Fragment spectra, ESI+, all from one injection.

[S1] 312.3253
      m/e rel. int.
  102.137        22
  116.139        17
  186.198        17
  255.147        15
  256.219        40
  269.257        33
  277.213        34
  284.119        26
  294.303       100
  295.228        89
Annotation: Not annotated. Eluted at 29.7 min.

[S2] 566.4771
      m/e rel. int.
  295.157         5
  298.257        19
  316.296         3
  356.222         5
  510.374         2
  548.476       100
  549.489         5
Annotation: Tentative composition C34H64NO5+. A better scan would help confirm this. Much of the strong signal is not assigned to this ion. Eluted at 29.8 min.

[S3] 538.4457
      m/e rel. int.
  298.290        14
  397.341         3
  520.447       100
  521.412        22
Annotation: Tentative composition C32H60NO5+. A better scan would help confirm this. Much of the strong signal is not assigned to this ion. Eluted at 29.8 min.

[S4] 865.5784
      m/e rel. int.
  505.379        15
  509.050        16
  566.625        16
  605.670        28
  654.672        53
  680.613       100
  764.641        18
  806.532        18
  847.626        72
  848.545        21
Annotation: Tentative composition C45H86O13P+. Another ion of the same compound would help confirm this. Eluted at 29.8 min.

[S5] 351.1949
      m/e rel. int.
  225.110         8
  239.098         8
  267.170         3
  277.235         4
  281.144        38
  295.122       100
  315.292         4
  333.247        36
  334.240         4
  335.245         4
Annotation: The ion is C23H27O3+. A better scan would help confirm this. Much of the strong signal is not assigned to this ion. Eluted at 29.9 min.

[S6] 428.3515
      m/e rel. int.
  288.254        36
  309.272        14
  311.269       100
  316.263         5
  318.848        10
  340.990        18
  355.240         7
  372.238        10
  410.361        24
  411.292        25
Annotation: Tentative composition C28H46NO2+. A better scan would help confirm this. Much of the strong signal is not assigned to this ion. Eluted at 29.9 min.

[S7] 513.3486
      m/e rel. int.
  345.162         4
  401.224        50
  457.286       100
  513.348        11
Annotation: Tentative composition C32H50O3P+. Confidence 0.72. Eluted at 30.0 min.
Assigned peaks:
- 401.224 C24H34O3P+
- 457.286 C28H42O3P+ (C4H8 lost)
- 513.348 C32H50O3P+ (precursor)
Ranked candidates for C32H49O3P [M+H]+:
- CC(C)COp1oc2c(C(C)(C)C)cc(C(C)(C)C)cc2c2cc(C(C)(C)C)cc(C(C)(C)C)c2o1, p=0.12
- CCCCOp1oc2c(C(C)(C)C)cc(C(C)(C)C)cc2c2cc(C(C)(C)C)cc(C(C)(C)C)c2o1 (in silico), p=0.08
- CC(C)COp1oc2c(CC(C)C)cc(CC(C)C)cc2c2cc(CC(C)C)cc(CC(C)C)c2o1, p=0.04
- something else, p=0.76

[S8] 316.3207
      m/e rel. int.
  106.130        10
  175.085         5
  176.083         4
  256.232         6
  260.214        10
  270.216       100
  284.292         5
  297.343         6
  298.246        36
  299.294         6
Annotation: Tentative composition C19H42NO2+. Much of the strong signal is not assigned to this ion. Eluted at 30.0 min.

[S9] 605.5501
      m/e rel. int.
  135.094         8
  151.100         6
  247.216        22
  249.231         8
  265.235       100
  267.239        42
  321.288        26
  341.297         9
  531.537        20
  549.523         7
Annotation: The ion is C39H73O4+. A better scan would help confirm this. Much of the strong signal is not assigned to this ion. Eluted at 30.0 min.

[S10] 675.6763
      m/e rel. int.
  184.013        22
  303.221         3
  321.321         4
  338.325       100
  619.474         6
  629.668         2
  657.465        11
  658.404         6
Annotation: Tentative composition C44H87N2O2+. A better scan would help confirm this. Much of the strong signal is not assigned to this ion. Eluted at 30.1 min.

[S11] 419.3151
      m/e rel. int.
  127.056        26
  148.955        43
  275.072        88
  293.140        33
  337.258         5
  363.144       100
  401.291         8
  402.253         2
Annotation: The ion is C26H43O4+. A better scan would help confirm this. Much of the strong signal is not assigned to this ion. Eluted at 30.2 min.

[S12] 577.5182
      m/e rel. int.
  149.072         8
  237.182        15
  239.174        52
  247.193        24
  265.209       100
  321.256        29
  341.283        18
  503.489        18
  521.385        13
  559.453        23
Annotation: The ion is C37H69O4+. A better scan would help confirm this. Much of the strong signal is not assigned to this ion. Eluted at 30.2 min.

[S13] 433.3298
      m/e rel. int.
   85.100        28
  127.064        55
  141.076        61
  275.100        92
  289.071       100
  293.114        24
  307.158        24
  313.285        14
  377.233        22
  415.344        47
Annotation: Tentative composition C27H45O4+. A better scan would help confirm this. Much of the strong signal is not assigned to this ion. Eluted at 30.3 min.

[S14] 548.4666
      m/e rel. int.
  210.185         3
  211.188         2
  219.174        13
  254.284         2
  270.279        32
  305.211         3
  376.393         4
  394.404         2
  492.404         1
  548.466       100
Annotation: Tentative composition C34H62NO4+. A better scan would help confirm this. Confidence 0.71. Eluted at 30.6 min.
Assigned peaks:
- 210.185 C13H24NO+
- 219.174 C15H23O+
- 254.284 C17H36N+
- 270.279 C17H36NO+
- 305.211 C19H29O3+
- 376.393 C26H50N+
- 394.404 C26H52NO+
- 548.466 C34H62NO4+ (precursor)

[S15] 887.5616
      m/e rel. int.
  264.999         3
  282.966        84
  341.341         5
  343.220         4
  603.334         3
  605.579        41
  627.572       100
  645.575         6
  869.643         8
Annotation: Probably PI 38:4, C47H83O13P, as [M+H]+. A better scan would help confirm this. Confidence 0.75. Eluted at 30.7 min.
Assigned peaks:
- 341.341 C22H45O2+
- 627.572 C42H75O3+

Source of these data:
Sample origin: Homo sapiens
Mass spectrometer: LTQ Orbitrap Velos
Study design: Lipidomics of human 2B4 cells mock-infected or infected with icSARS-CoV or the icSARS-CoV delta ORF6 mutant at MOI 5. Cells were harvested over a time course from 0 to 72 h post-infection, with replicates per group.
Preparation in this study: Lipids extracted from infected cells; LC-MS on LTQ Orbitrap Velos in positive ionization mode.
Strain: 2B4
Method: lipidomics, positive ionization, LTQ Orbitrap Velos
Dose: MOI 5
Time: 12 h post-infection
Treatment: mock infection
Material: cells
Project: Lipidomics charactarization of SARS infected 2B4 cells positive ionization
